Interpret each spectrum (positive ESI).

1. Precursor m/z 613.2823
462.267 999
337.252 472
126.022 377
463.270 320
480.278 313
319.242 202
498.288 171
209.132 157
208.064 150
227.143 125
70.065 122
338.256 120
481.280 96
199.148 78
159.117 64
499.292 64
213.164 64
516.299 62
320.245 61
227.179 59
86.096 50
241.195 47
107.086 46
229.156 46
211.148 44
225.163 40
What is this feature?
Tentatively 3-Sulfocholyltaurine, CC(CCC(=O)NCCS(=O)(=O)O)C1CCC2C3C(O)CC4CC(OS(=O)(=O)O)CCC4(C)C3CC(O)C12C or a related isomer (C26H45NO10S2, [M+NH4]+). Class: Steroids and steroid derivatives. (p = 0.52). RT 3.3 min.
Candidates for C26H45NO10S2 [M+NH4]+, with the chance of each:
3-Sulfocholyltaurine, CC(CCC(=O)NCCS(=O)(=O)O)C1CCC2C3C(O)CC4CC(OS(=O)(=O)O)CCC4(C)C3CC(O)C12C (0.28)
CC(CCC(=O)NCCS(=O)(=O)O)C1CCC2C3C(OS(=O)(=O)O)CC4CC(O)CCC4(C)C3CC(O)C12C (0.14)
CC(CCC(=O)NCCS(=O)(=O)O)C1CCC2C3C(O)CC4CC(O)CCC4(C)C3CC(OS(=O)(=O)O)C12C (in silico) (0.03)
something else (0.55)
Annotated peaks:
70.065: C4H8N+
86.096: C5H12N+
107.086: C8H11+
126.022: C2H8NO3S+
159.117: C12H15+
199.148: C15H19+
208.064: C7H14NO4S+
211.148: C16H19+
213.164: C16H21+
225.163: C17H21+
227.143: C16H19O+
227.179: C17H23+
241.195: C18H25+
462.267: C22H40NO9+
480.278: C22H42NO10+
516.299: C26H46NO7S+ (loss of H3NO3S)

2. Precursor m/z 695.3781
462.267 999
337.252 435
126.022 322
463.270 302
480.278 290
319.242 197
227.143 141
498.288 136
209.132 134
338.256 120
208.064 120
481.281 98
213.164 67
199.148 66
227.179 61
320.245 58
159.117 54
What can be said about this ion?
Tentatively CC(CCC(=O)NCCS(=O)(=O)O)C1CCC2C3C(O)CC4CC(OC5OC(CO)C(O)C(O)C5O)CCC4(C)C3CC(O)C12C or a related isomer (C32H55NO12S, [M+NH4]+). (p = 0.52). RT 3.3 min.
Candidates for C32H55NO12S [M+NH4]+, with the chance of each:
CC(CCC(=O)NCCS(=O)(=O)O)C1CCC2C3C(O)CC4CC(OC5OC(CO)C(O)C(O)C5O)CCC4(C)C3CC(O)C12C (0.17)
something else (0.83)
Annotated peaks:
126.022: C2H8NO3S+
159.117: C12H15+
199.148: C15H19+
208.064: C7H14NO4S+
213.164: C16H21+
227.143: C16H19O+
227.179: C17H23+
462.267: C22H40NO9+
480.278: C22H42NO10+

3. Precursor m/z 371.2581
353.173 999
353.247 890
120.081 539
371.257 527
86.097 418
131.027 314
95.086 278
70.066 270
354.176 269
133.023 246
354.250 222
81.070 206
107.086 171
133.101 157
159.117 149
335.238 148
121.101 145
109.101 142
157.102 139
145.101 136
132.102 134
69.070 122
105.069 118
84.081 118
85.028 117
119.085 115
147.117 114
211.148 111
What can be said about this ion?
Losses from the precursor: H2O to 353.247, 2 H2O to 335.238. Fragments with one fitting formula: 159.117 C12H15+, 157.102 C12H13+, 147.117 C11H15+, 145.101 C11H13+, 133.101 C10H13+, 132.102 C6H14NO2+, 121.101 C9H13+, 120.081 C8H10N+, 119.085 C9H11+, 109.101 C8H13+, 107.086 C8H11+, 105.069 C8H9+, 95.086 C7H11+, 86.097 C5H12N+, 85.028 C4H5O2+, 84.081 C5H10N+, 81.070 C6H9+, 70.066 C4H8N+, 69.070 C5H9+. Commonly read as 120.081 (phenylalanine immonium), 86.097 (leucine or isoleucine immonium), 70.066 (proline immonium), though other structures fit. RT 3.4 min.

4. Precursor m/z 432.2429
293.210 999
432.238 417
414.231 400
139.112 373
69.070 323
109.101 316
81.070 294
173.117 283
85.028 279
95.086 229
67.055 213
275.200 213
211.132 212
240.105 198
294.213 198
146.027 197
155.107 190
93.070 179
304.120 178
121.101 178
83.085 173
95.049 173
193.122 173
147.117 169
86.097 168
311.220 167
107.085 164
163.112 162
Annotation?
Best ion formula, uncertain: C21H38NO6S+. This scan alone may not settle the call. (p = 0.66). RT 3.5 min.
Annotated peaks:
67.055: C5H7+
69.070: C5H9+
81.070: C6H9+
83.085: C6H11+
85.028: C4H5O2+
86.097: C5H12N+
93.070: C7H9+
95.049: C6H7O+
95.086: C7H11+
107.085: C8H11+
109.101: C8H13+
121.101: C9H13+
139.112: C9H15O+
146.027: C5H8NO2S+
147.117: C11H15+
155.107: C9H15O2+
163.112: C11H15O+
173.117: C9H17O3+
193.122: C12H17O2+
211.132: C12H19O3+
240.105: C12H18NO2S+
275.200: C18H27O2+
293.210: C18H29O3+
304.120: C13H22NO5S+
311.220: C18H31O4+
414.231: C21H36NO5S+ (loss of H2O)
432.238: C21H38NO6S+ precursor

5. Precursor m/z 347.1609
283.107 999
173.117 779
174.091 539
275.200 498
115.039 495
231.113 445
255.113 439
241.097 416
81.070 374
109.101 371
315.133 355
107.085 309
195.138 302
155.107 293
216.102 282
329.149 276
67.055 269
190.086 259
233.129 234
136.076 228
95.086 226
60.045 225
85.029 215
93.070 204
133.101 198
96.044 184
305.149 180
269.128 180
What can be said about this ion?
Ion C18H23N2O5+, likely [M+H]+ of C18H22N2O5; structure open. This scan alone may not settle the call. (p = 0.82). RT 3.6 min.
Annotated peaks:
60.045: C2H6NO+
67.055: C5H7+
81.070: C6H9+
85.029: C4H5O2+
93.070: C7H9+
95.086: C7H11+
96.044: C5H6NO+
107.085: C8H11+
109.101: C8H13+
115.039: C5H7O3+
133.101: C10H13+
136.076: C8H10NO+
155.107: C9H15O2+
173.117: C9H17O3+
174.091: C11H12NO+
190.086: C11H12NO2+
195.138: C12H19O2+
216.102: C13H14NO2+
231.113: C13H15N2O2+
233.129: C13H17N2O2+
241.097: C14H13N2O2+
255.113: C15H15N2O2+ (loss of C3H8O3)
269.128: C16H17N2O2+ (loss of C2H6O3)
283.107: C16H15N2O3+ (loss of C2H8O2)
305.149: C16H21N2O4+ (loss of C2H2O)
315.133: C17H19N2O4+ (loss of CH4O)
329.149: C18H21N2O4+ (loss of H2O)

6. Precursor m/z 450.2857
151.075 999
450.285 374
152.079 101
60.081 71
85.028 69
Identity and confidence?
Fragments with one fitting formula: 85.028 C4H5O2+, 60.081 C3H10N+. RT 3.6 min.

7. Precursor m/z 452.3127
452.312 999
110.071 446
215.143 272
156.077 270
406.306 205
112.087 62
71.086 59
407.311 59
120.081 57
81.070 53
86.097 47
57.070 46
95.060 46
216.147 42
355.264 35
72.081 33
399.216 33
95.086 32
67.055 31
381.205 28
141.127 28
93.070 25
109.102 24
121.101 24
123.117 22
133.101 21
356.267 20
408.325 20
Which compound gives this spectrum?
Ion C24H42N3O5+, likely [M+H]+ of C24H41N3O5; structure open. This scan alone may not settle the call. (p = 0.78). RT 3.7 min.
Candidates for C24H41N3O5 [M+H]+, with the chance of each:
O=C(O)CCCCCCCCCCCCCCCCC(=O)NC(Cc1cnc[nH]1)C(=O)O (in silico) (0.09)
O=C(CCCCCCCC1OC1CCCCCCCCO)NC(Cc1cnc[nH]1)C(=O)O (in silico) (0.05)
something else (0.86)
Annotated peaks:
57.070: C4H9+
67.055: C5H7+
71.086: C5H11+
72.081: C4H10N+
81.070: C6H9+
86.097: C5H12N+
93.070: C7H9+
95.060: C5H7N2+
95.086: C7H11+
109.102: C8H13+
110.071: C5H8N3+
112.087: C5H10N3+
120.081: C8H10N+
121.101: C9H13+
123.117: C9H15+
133.101: C10H13+
141.127: C9H17O+
156.077: C6H10N3O2+
215.143: C15H19O+
406.306: C23H40N3O3+ (loss of CH2O2)
452.312: C24H42N3O5+ precursor

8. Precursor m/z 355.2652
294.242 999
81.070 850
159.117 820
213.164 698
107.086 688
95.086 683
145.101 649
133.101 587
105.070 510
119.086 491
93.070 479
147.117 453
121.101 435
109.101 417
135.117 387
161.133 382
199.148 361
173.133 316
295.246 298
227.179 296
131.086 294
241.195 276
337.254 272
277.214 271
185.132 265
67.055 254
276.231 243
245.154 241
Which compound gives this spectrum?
The ion is C24H35O2+. Class: Steroids and steroid derivatives. (p = 1.00). RT 3.8 min.
Candidates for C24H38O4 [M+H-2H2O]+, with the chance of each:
Apocholic acid, CC(CCC(=O)O)C1CCC2=C3CCC4CC(O)CCC4(C)C3CC(O)C21C (0.33)
CC(CCC(=O)O)C1CCC2C3C(O)CC4CCC=CC4(C)C3CC(O)C12C (0.11)
something else (0.56)
Annotated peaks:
67.055: C5H7+
81.070: C6H9+
93.070: C7H9+
95.086: C7H11+
105.070: C8H9+
107.086: C8H11+
109.101: C8H13+
119.086: C9H11+
121.101: C9H13+
131.086: C10H11+
133.101: C10H13+
135.117: C10H15+
145.101: C11H13+
147.117: C11H15+
159.117: C12H15+
161.133: C12H17+
173.133: C13H17+
185.132: C14H17+
199.148: C15H19+
213.164: C16H21+
227.179: C17H23+
241.195: C18H25+
245.154: C16H21O2+
337.254: C24H33O+ (loss of H2O)

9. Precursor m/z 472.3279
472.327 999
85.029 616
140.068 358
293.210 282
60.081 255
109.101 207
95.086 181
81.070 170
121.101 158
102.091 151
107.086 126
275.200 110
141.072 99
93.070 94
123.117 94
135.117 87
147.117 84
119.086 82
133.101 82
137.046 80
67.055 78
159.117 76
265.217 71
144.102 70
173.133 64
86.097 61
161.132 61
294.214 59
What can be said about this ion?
Ion C25H46NO7+, likely [M+H]+ of C25H45NO7; structure open. Class: Fatty Acyls. (p = 0.87). RT 3.8 min.
Annotated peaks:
60.081: C3H10N+
67.055: C5H7+
81.070: C6H9+
85.029: C4H5O2+
86.097: C5H12N+
93.070: C7H9+
95.086: C7H11+
102.091: C5H12NO+
107.086: C8H11+
109.101: C8H13+
119.086: C9H11+
121.101: C9H13+
123.117: C9H15+
133.101: C10H13+
135.117: C10H15+
144.102: C7H14NO2+
147.117: C11H15+
159.117: C12H15+
161.132: C12H17+
173.133: C13H17+
265.217: C17H29O2+
293.210: C18H29O3+
472.327: C25H46NO7+ precursor

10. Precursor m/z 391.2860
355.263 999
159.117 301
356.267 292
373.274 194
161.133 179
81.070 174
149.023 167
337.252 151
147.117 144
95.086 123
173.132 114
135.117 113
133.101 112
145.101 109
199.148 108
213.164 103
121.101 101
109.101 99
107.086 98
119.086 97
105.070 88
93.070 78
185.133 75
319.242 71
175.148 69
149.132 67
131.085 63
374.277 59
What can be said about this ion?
Likely cholic acid, CC(CCC(=O)O)C1CCC2C3C(O)CC4CC(O)CCC4(C)C3CC(O)C12C or a close isomer (C24H40O5, [M+H-H2O]+). Class: Steroids and steroid derivatives. (p = 0.74). RT 3.9 min.
Candidates, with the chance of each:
cholic acid, CC(CCC(=O)O)C1CCC2C3C(O)CC4CC(O)CCC4(C)C3CC(O)C12C as [M+H-H2O]+ (0.35)
CC(CCC(=O)O)C1CCC2C3CCC4CC(O)CCC4(C)C34OC4CC12C as [M+H]+ (0.04)
3beta-Hydroxy-11-oxo-5beta-cholan-24-oic Acid, CC(CCC(=O)O)C1CCC2C3CCC4CC(O)CCC4(C)C3C(=O)CC12C as [M+H]+ (0.04)
CC(CCC(=O)O)C1CCC2C3C(O)CC4CC(O)CCC4(C)C3C(O)CC12C as [M+H-H2O]+ (0.04)
3alpha,12alpha,15alpha-Trihydroxy-5beta-cholan-24-oic Acid, CC(CCC(=O)O)C1CC(O)C2C3CCC4CC(O)CCC4(C)C3CC(O)C12C as [M+H-H2O]+ (0.04)
something else (0.49)
Annotated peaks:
81.070: C6H9+
93.070: C7H9+
95.086: C7H11+
105.070: C8H9+
107.086: C8H11+
109.101: C8H13+
119.086: C9H11+
121.101: C9H13+
131.085: C10H11+
133.101: C10H13+
135.117: C10H15+
145.101: C11H13+
147.117: C11H15+
149.023: C8H5O3+
149.132: C11H17+
159.117: C12H15+
161.133: C12H17+
173.132: C13H17+
175.148: C13H19+
185.133: C14H17+
199.148: C15H19+
213.164: C16H21+
319.242: C24H31+ (loss of H8O4)
337.252: C24H33O+ (loss of 3 H2O)
355.263: C24H35O2+ (loss of 2 H2O)
373.274: C24H37O3+ (loss of H2O)

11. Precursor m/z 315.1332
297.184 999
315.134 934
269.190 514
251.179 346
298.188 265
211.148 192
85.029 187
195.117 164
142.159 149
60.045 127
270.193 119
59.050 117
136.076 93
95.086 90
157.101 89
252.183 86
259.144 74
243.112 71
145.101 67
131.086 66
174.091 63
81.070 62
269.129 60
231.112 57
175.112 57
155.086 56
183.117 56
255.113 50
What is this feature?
Fragments with one fitting formula: 157.101 C12H13+, 155.086 C12H11+, 145.101 C11H13+, 136.076 C8H10NO+, 131.086 C10H11+, 95.086 C7H11+, 85.029 C4H5O2+, 81.070 C6H9+, 60.045 C2H6NO+, 59.050 C3H7O+. RT 3.9 min.

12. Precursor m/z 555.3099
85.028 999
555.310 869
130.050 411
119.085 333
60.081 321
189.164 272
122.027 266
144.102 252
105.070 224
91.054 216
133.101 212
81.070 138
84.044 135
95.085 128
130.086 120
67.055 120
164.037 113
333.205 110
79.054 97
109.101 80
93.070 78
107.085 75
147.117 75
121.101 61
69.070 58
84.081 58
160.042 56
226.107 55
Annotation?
Fragments with one fitting formula: 147.117 C11H15+, 144.102 C7H14NO2+, 133.101 C10H13+, 130.086 C6H12NO2+, 130.050 C5H8NO3+, 121.101 C9H13+, 119.085 C9H11+, 109.101 C8H13+, 107.085 C8H11+, 105.070 C8H9+, 95.085 C7H11+, 93.070 C7H9+, 91.054 C7H7+, 85.028 C4H5O2+, 84.081 C5H10N+, 84.044 C4H6NO+, 81.070 C6H9+, 79.054 C6H7+, 69.070 C5H9+, 67.055 C5H7+, 60.081 C3H10N+. Commonly read as 91.054 (benzyl or tropylium), 85.028 (the acylcarnitine marker), though other structures fit. Ranked ion formulas (unconfirmed): C28H47N2O7S+, score 0.23. RT 4.2 min.

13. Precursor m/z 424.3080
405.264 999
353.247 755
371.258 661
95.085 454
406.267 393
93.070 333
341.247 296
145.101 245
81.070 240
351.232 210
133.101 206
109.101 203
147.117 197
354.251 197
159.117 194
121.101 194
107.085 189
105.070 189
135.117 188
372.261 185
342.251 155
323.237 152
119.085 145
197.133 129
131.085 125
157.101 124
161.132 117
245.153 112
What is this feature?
Fragments with one fitting formula: 161.132 C12H17+, 159.117 C12H15+, 157.101 C12H13+, 147.117 C11H15+, 145.101 C11H13+, 135.117 C10H15+, 133.101 C10H13+, 131.085 C10H11+, 121.101 C9H13+, 119.085 C9H11+, 109.101 C8H13+, 107.085 C8H11+, 105.070 C8H9+, 95.085 C7H11+, 93.070 C7H9+, 81.070 C6H9+. RT 4.2 min.

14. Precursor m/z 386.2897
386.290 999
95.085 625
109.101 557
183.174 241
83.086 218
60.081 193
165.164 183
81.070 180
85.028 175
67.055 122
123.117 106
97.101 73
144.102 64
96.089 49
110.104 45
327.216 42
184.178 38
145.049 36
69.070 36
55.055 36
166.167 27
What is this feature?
Ion C21H40NO5+, likely [M+H]+ of C21H39NO5; structure open. (p = 0.84). RT 4.4 min.
Annotated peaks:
55.055: C4H7+
60.081: C3H10N+
67.055: C5H7+
69.070: C5H9+
81.070: C6H9+
83.086: C6H11+
85.028: C4H5O2+
95.085: C7H11+
97.101: C7H13+
109.101: C8H13+
123.117: C9H15+
144.102: C7H14NO2+
145.049: C6H9O4+
165.164: C12H21+
183.174: C12H23O+
327.216: C18H31O5+ (loss of C3H9N)
386.290: C21H40NO5+ precursor

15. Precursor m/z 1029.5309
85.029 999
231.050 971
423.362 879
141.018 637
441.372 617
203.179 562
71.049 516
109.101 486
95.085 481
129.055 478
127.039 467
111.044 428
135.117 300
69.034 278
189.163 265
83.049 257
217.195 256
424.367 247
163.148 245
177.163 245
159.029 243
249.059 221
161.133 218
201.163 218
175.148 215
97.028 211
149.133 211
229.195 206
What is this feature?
Tentatively Pisumsaponin I, CC1OC(OC2C(OC3C(OC4CCC5(C)C(CCC6(C)C5CC=C5C7CC(C)(C)CC(OC(=O)CC(=O)O)C7(C)CCC56C)C4(C)CO)OC(C(=O)O)C(O)C3O)OC(CO)C(O)C2O)C(O)C(O)C1O or a related isomer (C51H80O21, [M+H]+). (p = 0.68). RT 4.5 min.
Annotated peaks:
69.034: C4H5O+
71.049: C4H7O+
83.049: C5H7O+
85.029: C4H5O2+
95.085: C7H11+
97.028: C5H5O2+
109.101: C8H13+
111.044: C6H7O2+
127.039: C6H7O3+
129.055: C6H9O3+
135.117: C10H15+
141.018: C6H5O4+
149.133: C11H17+
159.029: C6H7O5+
161.133: C12H17+
163.148: C12H19+
175.148: C13H19+
177.163: C13H21+
189.163: C14H21+
201.163: C15H21+
203.179: C15H23+
217.195: C16H25+
229.195: C17H25+
231.050: C9H11O7+
423.362: C30H47O+
441.372: C30H49O2+

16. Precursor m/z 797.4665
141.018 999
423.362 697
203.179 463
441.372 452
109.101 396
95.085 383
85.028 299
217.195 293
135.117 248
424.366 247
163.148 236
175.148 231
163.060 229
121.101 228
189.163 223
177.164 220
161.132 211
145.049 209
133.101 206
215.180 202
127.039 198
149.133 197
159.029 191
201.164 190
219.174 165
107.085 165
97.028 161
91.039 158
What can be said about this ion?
Tentatively Soyasaponin III, CC1(C)CC(O)C2(C)CCC3(C)C(=CCC4C5(C)CCC(OC6OC(C(=O)O)C(O)C(O)C6OC6OC(CO)C(O)C(O)C6O)C(C)(CO)C5CCC43C)C2C1 or a related isomer (C42H68O14, [M+H]+). (p = 0.52). RT 4.5 min.
Candidates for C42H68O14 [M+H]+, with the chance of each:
Soyasaponin III, CC1(C)CC(O)C2(C)CCC3(C)C(=CCC4C5(C)CCC(OC6OC(C(=O)O)C(O)C(O)C6OC6OC(CO)C(O)C(O)C6O)C(C)(CO)C5CCC43C)C2C1 (0.29)
something else (0.71)
Annotated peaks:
85.028: C4H5O2+
91.039: C3H7O3+
95.085: C7H11+
97.028: C5H5O2+
107.085: C8H11+
109.101: C8H13+
121.101: C9H13+
127.039: C6H7O3+
133.101: C10H13+
135.117: C10H15+
141.018: C6H5O4+
145.049: C6H9O4+
149.133: C11H17+
159.029: C6H7O5+
161.132: C12H17+
163.060: C6H11O5+
163.148: C12H19+
175.148: C13H19+
177.164: C13H21+
189.163: C14H21+
201.164: C15H21+
203.179: C15H23+
215.180: C16H23+
217.195: C16H25+
219.174: C15H23O+
423.362: C30H47O+
441.372: C30H49O2+

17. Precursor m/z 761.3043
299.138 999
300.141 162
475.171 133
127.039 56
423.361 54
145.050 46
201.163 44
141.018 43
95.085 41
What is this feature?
Tentatively Bilirubin glucuronide, C=CC1=C(C)C(=Cc2[nH]c(Cc3[nH]c(C=C4NC(=O)C(C)=C4C=C)c(C)c3CCC(=O)O)c(CCC(=O)OC3OC(C(=O)O)C(O)C(O)C3O)c2C)NC1=O or a related isomer (C39H44N4O12, [M+H]+). Class: Tetrapyrroles and derivatives. (p = 0.52). RT 4.6 min.
Candidates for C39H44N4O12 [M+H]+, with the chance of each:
Bilirubin glucuronide, C=CC1=C(C)C(=Cc2[nH]c(Cc3[nH]c(C=C4NC(=O)C(C)=C4C=C)c(C)c3CCC(=O)O)c(CCC(=O)OC3OC(C(=O)O)C(O)C(O)C3O)c2C)NC1=O (0.23)
mono(glucosyluronic acid)bilirubin, C=CC1=C(C)C(=Cc2[nH]c(Cc3[nH]c(C=C4NC(=O)C(C)=C4C=C)c(C)c3CCC(=O)OC3OC(C(=O)O)C(O)C(O)C3O)c(CCC(=O)O)c2C)NC1=O (0.21)
C=CC1=C(C)C(=Cc2[nH]c(Cc3[nH]c(C=C4NC(=O)C(C)=C4C=C)c(C)c3CCC(=O)O)c(CCC(=O)OC3C(O)C(O)OC(C(=O)O)C3O)c2C)NC1=O (0.03)
C=CC1=C(C)C(=Cc2[nH]c(Cc3[nH]c(C=C4NC(=O)C(C)=C4C=C)c(C)c3CCC(=O)O)c(CCC(=O)OC3C(O)OC(C(=O)O)C(O)C3O)c2C)NC1=O (0.03)
something else (0.50)
Annotated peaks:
95.085: C7H11+
127.039: C6H7O3+
141.018: C6H5O4+
145.050: C6H9O4+
201.163: C15H21+
299.138: C17H19N2O3+
475.171: C23H27N2O9+

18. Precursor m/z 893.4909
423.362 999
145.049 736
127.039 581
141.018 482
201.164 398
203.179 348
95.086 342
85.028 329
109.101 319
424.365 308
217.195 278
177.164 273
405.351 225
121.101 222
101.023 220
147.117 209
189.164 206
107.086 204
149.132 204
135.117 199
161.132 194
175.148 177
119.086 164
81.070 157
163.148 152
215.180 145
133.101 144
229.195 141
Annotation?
Best ion formula, uncertain: C47H73O16+. (p = 0.72). RT 4.7 min.
Annotated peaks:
81.070: C6H9+
85.028: C4H5O2+
95.086: C7H11+
101.023: C4H5O3+
107.086: C8H11+
109.101: C8H13+
119.086: C9H11+
121.101: C9H13+
127.039: C6H7O3+
133.101: C10H13+
135.117: C10H15+
141.018: C6H5O4+
145.049: C6H9O4+
147.117: C11H15+
149.132: C11H17+
161.132: C12H17+
163.148: C12H19+
175.148: C13H19+
177.164: C13H21+
189.164: C14H21+
201.164: C15H21+
203.179: C15H23+
215.180: C16H23+
217.195: C16H25+
229.195: C17H25+
405.351: C30H45+
423.362: C30H47O+

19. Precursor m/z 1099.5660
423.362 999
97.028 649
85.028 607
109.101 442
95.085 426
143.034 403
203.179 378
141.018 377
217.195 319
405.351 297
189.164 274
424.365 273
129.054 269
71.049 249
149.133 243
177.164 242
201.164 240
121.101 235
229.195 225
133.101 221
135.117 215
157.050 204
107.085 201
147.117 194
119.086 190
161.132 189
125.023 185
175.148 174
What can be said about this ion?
Best ion formula, uncertain: C55H87O22+. (p = 0.86). RT 4.7 min.
Annotated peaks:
71.049: C4H7O+
85.028: C4H5O2+
95.085: C7H11+
97.028: C5H5O2+
107.085: C8H11+
109.101: C8H13+
119.086: C9H11+
121.101: C9H13+
125.023: C6H5O3+
129.054: C6H9O3+
133.101: C10H13+
135.117: C10H15+
141.018: C6H5O4+
143.034: C6H7O4+
147.117: C11H15+
149.133: C11H17+
157.050: C7H9O4+
161.132: C12H17+
175.148: C13H19+
177.164: C13H21+
189.164: C14H21+
201.164: C15H21+
203.179: C15H23+
217.195: C16H25+
229.195: C17H25+
405.351: C30H45+
423.362: C30H47O+

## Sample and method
Species: Mus musculus
Instrument: Q Exactive
Preparation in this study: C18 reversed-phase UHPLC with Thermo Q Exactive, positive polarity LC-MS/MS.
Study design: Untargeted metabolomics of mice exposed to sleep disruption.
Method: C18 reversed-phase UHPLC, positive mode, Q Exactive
Treatment: sleep disruption (group not specified)
Strain: C57BL/6N
Project: ONR MouseStudy
Accession: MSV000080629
